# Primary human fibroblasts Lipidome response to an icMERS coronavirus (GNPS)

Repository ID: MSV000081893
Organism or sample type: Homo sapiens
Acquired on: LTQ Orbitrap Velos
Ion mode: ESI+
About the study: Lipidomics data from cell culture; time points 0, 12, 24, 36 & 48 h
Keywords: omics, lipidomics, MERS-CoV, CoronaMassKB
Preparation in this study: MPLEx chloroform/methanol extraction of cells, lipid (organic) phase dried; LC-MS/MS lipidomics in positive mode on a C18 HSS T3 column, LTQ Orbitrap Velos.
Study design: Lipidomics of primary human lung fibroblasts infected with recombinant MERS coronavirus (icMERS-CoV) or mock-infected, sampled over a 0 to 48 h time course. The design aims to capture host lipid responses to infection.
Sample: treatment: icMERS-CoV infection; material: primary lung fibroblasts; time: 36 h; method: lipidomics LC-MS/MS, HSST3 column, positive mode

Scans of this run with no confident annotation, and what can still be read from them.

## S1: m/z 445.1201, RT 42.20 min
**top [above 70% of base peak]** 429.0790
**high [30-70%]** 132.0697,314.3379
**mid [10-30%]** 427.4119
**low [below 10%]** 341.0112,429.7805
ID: Reads as siloxane background ion. A better scan would help confirm this. Confidence 0.93.

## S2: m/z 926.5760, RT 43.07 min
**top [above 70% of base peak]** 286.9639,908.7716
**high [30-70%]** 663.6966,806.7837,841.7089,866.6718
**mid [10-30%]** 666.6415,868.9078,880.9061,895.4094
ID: Tentative composition C49H85NO13P+. Much of the strong signal is not assigned to this ion.

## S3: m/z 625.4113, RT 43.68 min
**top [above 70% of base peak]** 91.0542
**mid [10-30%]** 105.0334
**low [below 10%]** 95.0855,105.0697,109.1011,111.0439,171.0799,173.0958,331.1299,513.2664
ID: Low-mass fragments fit 105.0697 C8H9+, 95.0855 C7H11+, 91.0542 C7H7+. Candidate ion formulas, none certain: C38H57O7+, score 0.14. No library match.

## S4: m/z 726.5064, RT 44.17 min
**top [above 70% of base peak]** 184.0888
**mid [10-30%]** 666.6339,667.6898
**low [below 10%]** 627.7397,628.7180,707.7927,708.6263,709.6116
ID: Tentative composition C40H73NO8P+. Confidence 0.58.

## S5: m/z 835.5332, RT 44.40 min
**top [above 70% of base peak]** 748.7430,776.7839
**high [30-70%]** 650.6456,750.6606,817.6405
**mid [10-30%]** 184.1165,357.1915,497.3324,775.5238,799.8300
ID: Tentative composition C43H80O13P+. Another ion of the same compound would help confirm this. Much of the strong signal is not assigned to this ion.

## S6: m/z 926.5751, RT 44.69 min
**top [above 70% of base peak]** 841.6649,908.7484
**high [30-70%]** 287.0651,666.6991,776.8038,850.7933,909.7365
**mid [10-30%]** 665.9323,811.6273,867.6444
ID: Tentative composition C49H85NO13P+. Much of the strong signal is not assigned to this ion.

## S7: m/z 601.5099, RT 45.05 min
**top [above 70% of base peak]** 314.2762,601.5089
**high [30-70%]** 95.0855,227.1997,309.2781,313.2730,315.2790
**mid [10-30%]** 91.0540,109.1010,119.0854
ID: Low-mass fragments fit 119.0854 C9H11+, 109.1010 C8H13+, 95.0855 C7H11+, 91.0540 C7H7+. No confident formula. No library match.

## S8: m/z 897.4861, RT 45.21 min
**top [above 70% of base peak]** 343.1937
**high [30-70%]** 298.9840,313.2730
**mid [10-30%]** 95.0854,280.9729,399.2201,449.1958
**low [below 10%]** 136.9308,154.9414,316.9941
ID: Low-mass fragments fit 95.0854 C7H11+. No confident formula. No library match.

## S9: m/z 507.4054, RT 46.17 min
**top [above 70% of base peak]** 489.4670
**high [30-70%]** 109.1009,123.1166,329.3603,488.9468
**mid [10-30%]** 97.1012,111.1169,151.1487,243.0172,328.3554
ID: Low-mass fragments fit 151.1487 C11H19+, 123.1166 C9H15+, 111.1169 C8H15+, 109.1009 C8H13+, 97.1012 C7H13+. No confident formula. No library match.

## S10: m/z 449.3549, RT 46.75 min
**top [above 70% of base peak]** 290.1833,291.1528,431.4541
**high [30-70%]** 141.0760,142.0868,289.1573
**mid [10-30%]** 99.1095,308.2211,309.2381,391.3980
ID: Low-mass fragments fit 142.0868 C7H12NO2+, 141.0760 C5H9N4O+. No confident formula. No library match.

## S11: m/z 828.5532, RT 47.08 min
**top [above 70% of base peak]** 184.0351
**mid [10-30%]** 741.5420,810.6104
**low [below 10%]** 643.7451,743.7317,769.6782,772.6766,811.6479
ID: Tentative composition C48H79NO8P+.

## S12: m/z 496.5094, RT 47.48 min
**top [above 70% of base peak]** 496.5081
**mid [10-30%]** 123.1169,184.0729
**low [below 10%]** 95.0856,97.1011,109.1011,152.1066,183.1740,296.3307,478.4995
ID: Mass differences fit H2O to 478.4995. Low-mass fragments fit 123.1169 C9H15+, 109.1011 C8H13+, 97.1011 C7H13+, 95.0856 C7H11+. No confident formula. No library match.

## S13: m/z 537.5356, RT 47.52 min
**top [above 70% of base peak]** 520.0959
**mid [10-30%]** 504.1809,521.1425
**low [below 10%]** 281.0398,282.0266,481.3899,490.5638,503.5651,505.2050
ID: Tentative composition C34H69N2O2+. A better scan would help confirm this. Much of the strong signal is not assigned to this ion.

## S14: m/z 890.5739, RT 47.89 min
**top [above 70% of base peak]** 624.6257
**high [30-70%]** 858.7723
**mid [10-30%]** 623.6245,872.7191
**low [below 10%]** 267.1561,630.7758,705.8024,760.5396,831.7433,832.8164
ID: Tentative composition C46H85NO13P+.

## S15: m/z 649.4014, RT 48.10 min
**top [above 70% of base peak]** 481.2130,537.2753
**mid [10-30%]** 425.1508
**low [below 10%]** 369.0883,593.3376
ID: Candidate ion formulas, none certain: C40H58O5P+, score 0.18. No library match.

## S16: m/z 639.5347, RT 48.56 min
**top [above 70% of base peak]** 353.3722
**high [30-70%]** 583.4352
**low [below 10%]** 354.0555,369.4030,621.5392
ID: The ion is C42H71O4+. A better scan would help confirm this. Much of the strong signal is not assigned to this ion.

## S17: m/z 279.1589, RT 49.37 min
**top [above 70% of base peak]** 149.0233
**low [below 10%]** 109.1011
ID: Tentatively Dibutyl phthalate, CCCCOC(=O)c1ccccc1C(=O)OCCCC or a related isomer (C16H22O4, [M+H]+). Likely class: Benzene and substituted derivatives. Confidence 0.51.
Annotated peaks: 149.0233 C8H5O3+
Possible structures for C16H22O4 [M+H]+ (probability): Dibutyl phthalate, CCCCOC(=O)c1ccccc1C(=O)OCCCC (51%) | Diisobutyl phthalate, CC(C)COC(=O)c1ccccc1C(=O)OCC(C)C (7%) | MEHP, CCCCC(CC)COC(=O)c1ccccc1C(=O)O (5%) | none of these (37%)

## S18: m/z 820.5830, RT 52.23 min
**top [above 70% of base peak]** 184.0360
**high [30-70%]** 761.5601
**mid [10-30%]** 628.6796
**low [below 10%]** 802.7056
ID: Tentative composition C47H83NO8P+.
Annotated peaks: 184.0360 C4H11NO5P+

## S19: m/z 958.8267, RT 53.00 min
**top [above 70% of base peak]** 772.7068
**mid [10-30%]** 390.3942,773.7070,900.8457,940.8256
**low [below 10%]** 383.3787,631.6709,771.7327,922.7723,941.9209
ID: Tentatively the lipid HexCer 50:0;O4 (C56H111NO10, [M+H]+). Confidence 0.58.
Annotated peaks: 772.7068 C46H94NO7+ | 631.6709 C44H87O+

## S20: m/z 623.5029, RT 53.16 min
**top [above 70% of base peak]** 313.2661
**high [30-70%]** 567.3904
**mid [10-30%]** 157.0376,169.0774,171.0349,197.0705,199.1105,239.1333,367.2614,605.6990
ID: The ion is C41H67O4+. A better scan would help confirm this. Much of the strong signal is not assigned to this ion.

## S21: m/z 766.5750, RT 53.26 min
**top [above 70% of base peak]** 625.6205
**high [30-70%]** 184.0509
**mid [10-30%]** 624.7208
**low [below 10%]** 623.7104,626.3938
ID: Tentative composition C44H81NO7P+. A better scan would help confirm this.

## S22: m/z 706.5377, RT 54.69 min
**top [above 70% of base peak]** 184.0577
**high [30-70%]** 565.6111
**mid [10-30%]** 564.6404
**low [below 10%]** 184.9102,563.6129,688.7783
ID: Tentative composition C38H77NO8P+.

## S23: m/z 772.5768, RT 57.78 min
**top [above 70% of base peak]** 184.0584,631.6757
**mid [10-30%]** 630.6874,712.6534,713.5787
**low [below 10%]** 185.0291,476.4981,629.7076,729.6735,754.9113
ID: Tentative composition C43H81NO8P+. What was isolated is the M+2 isotope of that ion.

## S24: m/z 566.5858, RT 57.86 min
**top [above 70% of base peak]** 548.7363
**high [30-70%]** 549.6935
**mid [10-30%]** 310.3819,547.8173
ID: Reads as inorganic or metal-containing ion. A better scan would help confirm this. Confidence 0.56.

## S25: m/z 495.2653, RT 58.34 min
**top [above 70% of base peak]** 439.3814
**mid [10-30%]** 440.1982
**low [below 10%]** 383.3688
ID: The ion is C30H40O4P+. A better scan would help confirm this. Much of the strong signal is not assigned to this ion.

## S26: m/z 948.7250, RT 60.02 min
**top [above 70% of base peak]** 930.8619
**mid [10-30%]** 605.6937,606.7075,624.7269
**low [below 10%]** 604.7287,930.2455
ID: Tentative composition C52H100NO13+. What was isolated is the M+2 isotope of that ion.

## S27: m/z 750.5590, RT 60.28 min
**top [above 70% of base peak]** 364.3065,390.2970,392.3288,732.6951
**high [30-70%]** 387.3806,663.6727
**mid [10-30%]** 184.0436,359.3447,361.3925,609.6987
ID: Candidate ion formulas, none certain: C40H81NO9P+, score 0.09. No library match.

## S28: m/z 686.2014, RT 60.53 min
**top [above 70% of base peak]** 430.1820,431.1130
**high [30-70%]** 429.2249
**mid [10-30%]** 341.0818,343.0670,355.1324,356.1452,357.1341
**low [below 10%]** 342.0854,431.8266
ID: Reads as siloxane background ion. A better scan would help confirm this. Confidence 0.93.

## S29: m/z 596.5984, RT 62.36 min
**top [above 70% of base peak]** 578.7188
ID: The ion is C38H78NO3+. A better scan would help confirm this.

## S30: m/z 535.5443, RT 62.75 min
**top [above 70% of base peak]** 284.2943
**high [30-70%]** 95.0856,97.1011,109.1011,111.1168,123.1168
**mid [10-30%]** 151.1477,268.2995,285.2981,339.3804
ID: Low-mass fragments fit 151.1477 C11H19+, 123.1168 C9H15+, 111.1168 C8H15+, 109.1011 C8H13+, 97.1011 C7H13+, 95.0856 C7H11+. No confident formula. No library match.

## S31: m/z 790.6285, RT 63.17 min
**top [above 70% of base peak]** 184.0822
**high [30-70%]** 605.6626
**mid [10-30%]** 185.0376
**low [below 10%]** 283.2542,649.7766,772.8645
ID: The ion is C44H89NO8P+.

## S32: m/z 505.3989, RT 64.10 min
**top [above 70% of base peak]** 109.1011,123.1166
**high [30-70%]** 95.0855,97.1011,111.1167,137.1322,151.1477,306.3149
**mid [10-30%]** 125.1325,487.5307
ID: Candidate ion formulas, none certain: C30H53N2O4+, score 0.51. If right, neutral C30H52N2O4, [M+H]+. Under C30H53N2O4+: fragments: 306.3149 C21H40N+, 151.1477 C11H19+, 137.1322 C10H17+, 125.1325 C9H17+, 123.1166 C9H15+, 111.1167 C8H15+, 109.1011 C8H13+, 97.1011 C7H13+, 95.0855 C7H11+. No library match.

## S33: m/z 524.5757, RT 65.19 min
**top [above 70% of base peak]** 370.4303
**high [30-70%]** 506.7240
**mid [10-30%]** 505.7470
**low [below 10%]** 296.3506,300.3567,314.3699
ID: Tentative composition C35H74NO+.

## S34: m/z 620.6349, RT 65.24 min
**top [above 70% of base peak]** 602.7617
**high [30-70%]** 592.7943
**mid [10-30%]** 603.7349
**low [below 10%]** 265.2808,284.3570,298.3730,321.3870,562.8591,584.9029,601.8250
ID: Tentative composition C41H82NO2+. Another ion of the same compound would help confirm this.
